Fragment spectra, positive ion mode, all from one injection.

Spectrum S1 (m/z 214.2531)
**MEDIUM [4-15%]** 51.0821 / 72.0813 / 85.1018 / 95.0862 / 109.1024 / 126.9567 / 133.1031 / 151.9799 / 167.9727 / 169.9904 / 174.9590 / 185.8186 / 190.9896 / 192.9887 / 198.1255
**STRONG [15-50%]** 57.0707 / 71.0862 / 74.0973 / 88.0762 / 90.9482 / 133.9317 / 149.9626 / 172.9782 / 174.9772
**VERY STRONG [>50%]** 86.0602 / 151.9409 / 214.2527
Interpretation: The ion is C14H32N+. Much of the strong signal is not assigned to this ion. RT = 4.7 min

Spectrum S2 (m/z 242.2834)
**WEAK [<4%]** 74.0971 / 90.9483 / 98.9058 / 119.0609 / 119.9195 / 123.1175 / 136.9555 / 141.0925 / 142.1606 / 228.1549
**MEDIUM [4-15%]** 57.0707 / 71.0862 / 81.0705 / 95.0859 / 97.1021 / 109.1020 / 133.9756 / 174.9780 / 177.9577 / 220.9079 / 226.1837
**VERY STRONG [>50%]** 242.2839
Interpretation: The ion is C16H36N+. RT = 4.8 min

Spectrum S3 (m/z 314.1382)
**WEAK [<4%]** 74.9457 / 83.0220
**MEDIUM [4-15%]** 57.0705 [C4H9+] / 81.0703 [C6H9+] / 91.0547 [C7H7+] / 95.0861 [C7H11+] / 154.0943 / 194.9134 / 201.8787 / 212.9249 / 250.9039 / 287.1125
**STRONG [15-50%]** 268.9152 / 269.0990
**VERY STRONG [>50%]** 268.0958 [C16H14NO3+ loss of C2H6O] / 286.1063 [C16H16NO4+ loss of C2H4]
Interpretation: Likely Coumarin 314, CCOC(=O)c1cc2cc3c4c(c2oc1=O)CCCN4CCC3 or a close isomer (C18H19NO4, [M+H]+). Class: Coumarins and derivatives. Confidence 0.77. RT = 4.9 min.
Candidates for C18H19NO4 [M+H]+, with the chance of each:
  43% Coumarin 314, CCOC(=O)c1cc2cc3c4c(c2oc1=O)CCCN4CCC3
  57% none of these

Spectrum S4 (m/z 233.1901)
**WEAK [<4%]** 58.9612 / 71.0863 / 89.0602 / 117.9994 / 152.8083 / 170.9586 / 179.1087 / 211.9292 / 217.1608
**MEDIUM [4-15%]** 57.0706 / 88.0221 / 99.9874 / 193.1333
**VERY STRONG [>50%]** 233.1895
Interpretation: Ion formula probably C16H25O+. The call may need more than this one scan. RT = 5.0 min

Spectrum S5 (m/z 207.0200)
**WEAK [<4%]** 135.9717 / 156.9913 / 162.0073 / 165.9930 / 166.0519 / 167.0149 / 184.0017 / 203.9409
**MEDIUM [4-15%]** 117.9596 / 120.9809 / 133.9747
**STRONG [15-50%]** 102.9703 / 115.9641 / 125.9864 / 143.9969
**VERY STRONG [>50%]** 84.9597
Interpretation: Reads as inorganic or metal-containing ion. Confidence 0.80. RT = 5.0 min

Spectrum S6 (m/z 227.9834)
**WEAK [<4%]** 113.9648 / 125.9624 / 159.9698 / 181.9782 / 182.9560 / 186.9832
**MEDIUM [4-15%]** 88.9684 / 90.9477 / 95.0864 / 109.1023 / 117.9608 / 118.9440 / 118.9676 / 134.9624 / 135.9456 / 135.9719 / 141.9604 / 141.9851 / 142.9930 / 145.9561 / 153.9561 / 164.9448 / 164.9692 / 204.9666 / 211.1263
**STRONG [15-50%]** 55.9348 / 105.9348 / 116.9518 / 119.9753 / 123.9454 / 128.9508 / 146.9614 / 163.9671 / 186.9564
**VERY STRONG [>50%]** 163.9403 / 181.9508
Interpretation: Reads as inorganic or metal-containing ion. Confidence 0.80. RT = 5.0 min

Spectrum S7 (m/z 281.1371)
**WEAK [<4%]** 55.0549 / 60.0452 / 67.0549 / 67.9222 / 83.0501 / 90.9770 / 93.0703 / 95.0497 / 95.0859 / 99.0445 / 107.0866 / 111.1178 / 149.1340 / 150.0278 / 161.1335 / 193.9139 / 210.9227 / 211.1366 / 216.9655 / 235.8852 / 240.2710 / 259.9017 / 264.7202
**MEDIUM [4-15%]** 69.0706 [C5H9+] / 71.0863 [C5H11+] / 81.0706 [C6H9+] / 83.0862 [C6H11+ loss of C9H10O5] / 85.1019 [C6H13+ loss of C9H8O5] / 97.1022 [C7H13+ loss of C8H8O5] / 109.1021 [C8H13+ loss of C7H8O5] / 134.0693 / 219.1754
**STRONG [15-50%]** 57.0703 [C4H9+]
**VERY STRONG [>50%]** 133.0649 [C9H9O+ loss of C6H12O4] / 242.2841
Interpretation: Ion formula probably C15H21O5+. This scan alone may not settle the call. Confidence 0.78. RT = 5.1 min

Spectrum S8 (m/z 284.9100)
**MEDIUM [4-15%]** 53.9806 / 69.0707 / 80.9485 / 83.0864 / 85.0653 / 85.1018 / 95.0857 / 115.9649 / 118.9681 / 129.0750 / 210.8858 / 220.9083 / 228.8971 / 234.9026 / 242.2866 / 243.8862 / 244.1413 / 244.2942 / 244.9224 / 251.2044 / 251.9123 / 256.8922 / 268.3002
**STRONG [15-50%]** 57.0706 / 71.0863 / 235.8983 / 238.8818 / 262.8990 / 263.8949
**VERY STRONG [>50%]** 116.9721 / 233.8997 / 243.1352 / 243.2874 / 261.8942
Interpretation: Reads as inorganic or metal-containing ion. Confidence 0.80. RT = 5.1 min

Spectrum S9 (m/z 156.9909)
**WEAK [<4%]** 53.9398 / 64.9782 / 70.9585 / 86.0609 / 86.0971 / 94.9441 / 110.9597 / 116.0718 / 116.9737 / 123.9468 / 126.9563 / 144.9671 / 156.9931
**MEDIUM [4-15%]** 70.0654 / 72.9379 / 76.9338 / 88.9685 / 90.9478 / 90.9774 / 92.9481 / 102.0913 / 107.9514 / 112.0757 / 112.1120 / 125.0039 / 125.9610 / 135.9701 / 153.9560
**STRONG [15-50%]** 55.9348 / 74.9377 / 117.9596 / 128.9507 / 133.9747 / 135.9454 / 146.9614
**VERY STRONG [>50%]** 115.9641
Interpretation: Reads as inorganic or metal-containing ion. Confidence 0.80. RT = 5.1 min

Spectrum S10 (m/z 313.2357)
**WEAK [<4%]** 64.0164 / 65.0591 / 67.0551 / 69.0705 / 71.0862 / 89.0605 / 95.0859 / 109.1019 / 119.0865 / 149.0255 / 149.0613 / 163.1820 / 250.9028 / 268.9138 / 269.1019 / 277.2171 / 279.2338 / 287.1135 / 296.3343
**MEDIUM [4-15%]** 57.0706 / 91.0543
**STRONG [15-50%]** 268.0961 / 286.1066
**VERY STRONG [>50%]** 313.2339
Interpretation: No confident formula. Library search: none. RT = 5.2 min

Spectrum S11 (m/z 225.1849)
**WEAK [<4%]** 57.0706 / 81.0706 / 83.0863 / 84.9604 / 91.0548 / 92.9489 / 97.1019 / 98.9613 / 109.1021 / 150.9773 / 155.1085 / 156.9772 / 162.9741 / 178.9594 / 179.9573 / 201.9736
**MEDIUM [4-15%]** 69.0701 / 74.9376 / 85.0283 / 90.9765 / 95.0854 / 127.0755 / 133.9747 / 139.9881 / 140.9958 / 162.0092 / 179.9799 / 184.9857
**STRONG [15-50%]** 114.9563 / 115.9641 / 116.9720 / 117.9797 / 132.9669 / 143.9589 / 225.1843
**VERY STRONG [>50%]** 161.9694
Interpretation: Ion formula probably C14H25O2+. The call may need more than this one scan. Much of the strong signal is not assigned to this ion. RT = 5.2 min

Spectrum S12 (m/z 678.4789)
**MEDIUM [4-15%]** 57.0705 [C4H9+] / 77.9398 / 80.9485 / 85.1016 [C6H13+] / 90.0641 / 121.0659 [C8H9O+] / 147.0821 / 165.0923 [C10H13O2+] / 185.1022 / 198.9497 / 208.0281 / 247.2082 / 338.7824 / 375.9592 / 447.3551 / 578.8729 / 615.1725
**STRONG [15-50%]** 71.0863 [C5H11+] / 87.0447 [C4H7O2+] / 177.1140 / 291.2357
**VERY STRONG [>50%]** 89.0596 [C4H9O2+] / 133.0860 [C6H13O3+]
Interpretation: [M+NH4]+ of C35H64O11; a weak lead is CC(C)CCCCCCc1ccc(OCCOCCOCCOCCOCCOCCOCCOCCOCCOCCO)cc1 or something close to it. Class: Phenol ethers. Confidence 0.52. RT = 5.2 min.
Candidates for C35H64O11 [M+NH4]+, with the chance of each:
  29% CCCCCCCCCc1ccc(OCCOCCOCCOCCOCCOCCOCCOCCOCCOCCO)cc1
  14% CCCCCCC(C)(C)c1ccc(OCCOCCOCCOCCOCCOCCOCCOCCOCCOCCO)cc1
  6% CC(C)C(C)CC(C)(C)c1ccc(OCCOCCOCCOCCOCCOCCOCCOCCOCCOCCO)cc1
  3% CC(C)CCCCCCc1ccc(OCCOCCOCCOCCOCCOCCOCCOCCOCCOCCO)cc1
  48% none of these

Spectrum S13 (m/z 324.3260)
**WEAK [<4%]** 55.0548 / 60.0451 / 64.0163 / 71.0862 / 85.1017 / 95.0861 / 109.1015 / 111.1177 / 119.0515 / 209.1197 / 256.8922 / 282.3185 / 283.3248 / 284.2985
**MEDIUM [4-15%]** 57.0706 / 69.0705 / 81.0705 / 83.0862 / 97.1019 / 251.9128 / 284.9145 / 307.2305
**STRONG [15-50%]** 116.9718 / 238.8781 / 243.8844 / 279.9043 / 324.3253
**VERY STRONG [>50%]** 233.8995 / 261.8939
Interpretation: No confident formula. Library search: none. RT = 5.2 min

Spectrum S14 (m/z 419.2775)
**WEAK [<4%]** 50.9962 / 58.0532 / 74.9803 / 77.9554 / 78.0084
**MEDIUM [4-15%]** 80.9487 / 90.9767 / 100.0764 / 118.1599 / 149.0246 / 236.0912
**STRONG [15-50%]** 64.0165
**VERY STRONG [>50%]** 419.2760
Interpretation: Ion formula probably C23H40NaO5+. Another ion of the same compound would help confirm this. RT = 5.2 min

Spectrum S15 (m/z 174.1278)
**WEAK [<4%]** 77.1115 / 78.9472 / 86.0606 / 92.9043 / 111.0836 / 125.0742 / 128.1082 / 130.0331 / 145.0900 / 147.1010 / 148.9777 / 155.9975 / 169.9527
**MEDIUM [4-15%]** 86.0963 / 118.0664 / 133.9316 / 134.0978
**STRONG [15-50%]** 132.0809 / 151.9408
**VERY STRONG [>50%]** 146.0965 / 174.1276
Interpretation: Neutral losses: C2H4 to 146.0965, C3H6 to 132.0809, C4H8 to 118.0664. No confident formula. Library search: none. RT = 5.2 min

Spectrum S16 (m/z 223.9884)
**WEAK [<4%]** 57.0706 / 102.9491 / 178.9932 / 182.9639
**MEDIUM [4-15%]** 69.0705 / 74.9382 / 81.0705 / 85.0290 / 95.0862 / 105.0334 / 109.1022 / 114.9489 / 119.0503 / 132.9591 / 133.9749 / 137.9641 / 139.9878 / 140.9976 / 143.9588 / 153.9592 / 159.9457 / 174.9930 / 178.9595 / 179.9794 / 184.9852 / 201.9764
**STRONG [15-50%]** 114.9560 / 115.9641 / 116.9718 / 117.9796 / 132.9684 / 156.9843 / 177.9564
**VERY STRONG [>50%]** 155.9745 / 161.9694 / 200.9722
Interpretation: Reads as inorganic or metal-containing ion. Confidence 0.80. RT = 5.3 min

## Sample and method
Instrument: Q Exactive
Run type: blank
Method: C18 RP-UHPLC, positive mode, Q Exactive
Project: ONR HumanStudy
